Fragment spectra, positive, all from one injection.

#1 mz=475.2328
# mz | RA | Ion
85.028 | 0.51 | C4H5O2+
107.049 | 0.32 | C7H7O+
121.065 | 0.31 | C8H9O+
131.049 | 0.16 | C9H7O+
141.018 | 1.00 | C6H5O4+
145.065 | 0.16 | C10H9O+
147.081 | 0.23 | C10H11O+
281.190 | 0.44 | C20H25O+
299.200 | 0.56 | C20H27O2+
475.236 | 0.88 | C26H35O8+ precursor
-> Tentative composition C26H35O8+. RT = 275 s

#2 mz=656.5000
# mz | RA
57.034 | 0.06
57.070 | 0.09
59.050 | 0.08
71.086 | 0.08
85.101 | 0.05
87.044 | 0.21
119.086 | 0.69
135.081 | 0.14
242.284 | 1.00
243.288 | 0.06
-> By mass alone: 119.086 C9H11+, 87.044 C4H7O2+, 71.086 C5H11+, 59.050 C3H7O+, 57.070 C4H9+, 57.034 C3H5O+. Candidate ion formulas, none certain: C39H66N3O5+, score 0.15. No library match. RT = 319 s

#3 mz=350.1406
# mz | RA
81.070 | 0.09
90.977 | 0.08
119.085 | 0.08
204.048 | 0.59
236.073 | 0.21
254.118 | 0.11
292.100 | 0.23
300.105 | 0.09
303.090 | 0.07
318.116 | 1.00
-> Losses from the precursor: CH4O to 318.116. By mass alone: 119.085 C9H11+, 81.070 C6H9+. No formula scored well. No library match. RT = 289 s

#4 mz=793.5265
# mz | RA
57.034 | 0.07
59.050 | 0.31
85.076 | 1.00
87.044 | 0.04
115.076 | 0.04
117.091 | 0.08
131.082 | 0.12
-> By mass alone: 131.082 C5H11N2O2+, 117.091 C6H13O2+, 85.076 C4H9N2+, 59.050 C3H7O+, 57.034 C3H5O+. No formula scored well. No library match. RT = 358 s

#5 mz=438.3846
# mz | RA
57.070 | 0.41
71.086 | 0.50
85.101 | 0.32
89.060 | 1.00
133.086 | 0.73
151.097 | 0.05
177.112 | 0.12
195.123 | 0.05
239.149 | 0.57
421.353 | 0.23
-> By mass alone: 89.060 C4H9O2+, 85.101 C6H13+, 71.086 C5H11+, 57.070 C4H9+. Possible markers: 89.060 (polyethylene glycol unit). No formula scored well. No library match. RT = 330 s

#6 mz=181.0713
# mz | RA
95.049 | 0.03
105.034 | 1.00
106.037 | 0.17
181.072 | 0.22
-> Tentative composition C7H9N4O2+. This scan alone may not settle the call. RT = 528 s

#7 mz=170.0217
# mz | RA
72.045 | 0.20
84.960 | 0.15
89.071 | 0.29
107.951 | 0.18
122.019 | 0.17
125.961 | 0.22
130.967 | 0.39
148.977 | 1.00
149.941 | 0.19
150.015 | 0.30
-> Likely inorganic or metal-containing ion. This scan alone may not settle the call. RT = 502 s

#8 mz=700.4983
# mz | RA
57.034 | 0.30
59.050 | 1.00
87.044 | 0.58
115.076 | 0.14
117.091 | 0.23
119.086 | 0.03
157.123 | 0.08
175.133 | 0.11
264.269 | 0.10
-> Candidate ion formulas, none certain: C38H70NO10+, score 0.64. Under C38H70NO10+: main product ions: 264.269 C18H34N+, 175.133 C9H19O3+, 157.123 C9H17O2+, 117.091 C6H13O2+, 115.076 C6H11O2+, 87.044 C4H7O2+, 59.050 C3H7O+, 57.034 C3H5O+. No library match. RT = 404 s

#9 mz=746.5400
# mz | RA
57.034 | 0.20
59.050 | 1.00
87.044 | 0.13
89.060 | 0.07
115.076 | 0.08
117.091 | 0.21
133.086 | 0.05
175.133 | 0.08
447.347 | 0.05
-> By mass alone: 117.091 C6H13O2+, 115.076 C6H11O2+, 89.060 C4H9O2+, 87.044 C4H7O2+, 59.050 C3H7O+, 57.034 C3H5O+. Candidate ion formulas, none certain: C40H76NO11+, score 0.49. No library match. RT = 403 s

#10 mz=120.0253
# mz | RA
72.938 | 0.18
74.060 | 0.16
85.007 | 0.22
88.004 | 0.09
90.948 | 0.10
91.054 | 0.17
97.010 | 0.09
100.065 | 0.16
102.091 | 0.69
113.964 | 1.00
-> No formula scored well. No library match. RT = 464 s

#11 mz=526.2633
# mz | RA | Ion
85.029 | 0.05 | C4H5O2+
141.018 | 0.38 | C6H5O4+
165.091 | 0.10 | C10H13O2+
191.107 | 0.38 | C12H15O2+
205.123 | 0.45 | C13H17O2+
217.123 | 0.09 | C14H17O2+
245.153 | 0.22 | C16H21O2+
285.185 | 0.09 | C19H25O2+
287.200 | 1.00 | C19H27O2+
463.233 | 0.49 | C25H35O8+
-> C26H40NO10+; most likely C26H36O10 as [M+NH4]+. No structure assigned. Class: Prenol lipids. RT = 273 s

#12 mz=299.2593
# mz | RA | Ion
57.070 | 0.21 | C4H9+
67.055 | 0.18 | C5H7+
69.070 | 0.24 | C5H9+
81.070 | 0.34 | C6H9+
83.086 | 0.28 | C6H11+
90.055 | 0.89 | 
95.086 | 0.27 | C7H11+
97.101 | 0.20 | C7H13+
109.101 | 0.20 | C8H13+
282.279 | 1.00 | 
-> The ion is C18H35O3+. RT = 311 s

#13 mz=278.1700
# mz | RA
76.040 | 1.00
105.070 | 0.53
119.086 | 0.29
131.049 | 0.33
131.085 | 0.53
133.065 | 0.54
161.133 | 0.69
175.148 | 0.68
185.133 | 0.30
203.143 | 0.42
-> By mass alone: 161.133 C12H17+, 131.085 C10H11+, 119.086 C9H11+, 105.070 C8H9+, 76.040 C2H6NO2+. No formula scored well. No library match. RT = 272 s

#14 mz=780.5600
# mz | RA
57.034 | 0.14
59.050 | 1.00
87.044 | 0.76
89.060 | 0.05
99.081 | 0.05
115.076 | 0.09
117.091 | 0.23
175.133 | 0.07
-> By mass alone: 117.091 C6H13O2+, 89.060 C4H9O2+, 87.044 C4H7O2+, 59.050 C3H7O+, 57.034 C3H5O+. No formula scored well. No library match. RT = 359 s

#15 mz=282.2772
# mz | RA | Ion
57.070 | 0.22 | C4H9+
60.045 | 0.17 | C2H6NO+
69.070 | 0.22 | C5H9+
71.086 | 0.19 | C5H11+
83.086 | 0.24 | C6H11+
85.102 | 0.15 | C6H13+
97.101 | 0.20 | C7H13+
240.269 | 0.37 | C16H34N+
242.284 | 0.84 | 
282.279 | 1.00 | C18H36NO+ precursor
-> Tentative composition C18H36NO+. RT = 427 s.
Possible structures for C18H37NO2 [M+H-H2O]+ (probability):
N-[(2S,3R)-3-hydroxyhexadecan-2-yl]acetamide, CCCCCCCCCCCCCC(O)C(C)NC(C)=O: 0.13
N-(16-hydroxyhexadecyl)acetamide, CC(=O)NCCCCCCCCCCCCCCCCO: 0.05
N-(1-hydroxyhexadecan-2-yl)acetamide, CCCCCCCCCCCCCCC(CO)NC(C)=O: 0.03
other: 0.79

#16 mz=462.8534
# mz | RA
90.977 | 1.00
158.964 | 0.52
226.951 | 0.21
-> Likely salt cluster ion: C4H8O10Cl2Na6K+. RT = 412 s

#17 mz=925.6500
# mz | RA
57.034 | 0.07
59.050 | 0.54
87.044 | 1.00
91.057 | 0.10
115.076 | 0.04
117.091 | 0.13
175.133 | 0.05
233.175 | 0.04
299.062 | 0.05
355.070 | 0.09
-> By mass alone: 117.091 C6H13O2+, 87.044 C4H7O2+, 59.050 C3H7O+, 57.034 C3H5O+. No formula scored well. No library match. RT = 443 s

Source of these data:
Species: Homo sapiens
Acquired on: Q Exactive
This injection: material: urine; method: C18 positive ESI, Q Exactive; extract: methanol; clinical group: healthy
Title: Amerindians UrbanizationGradient
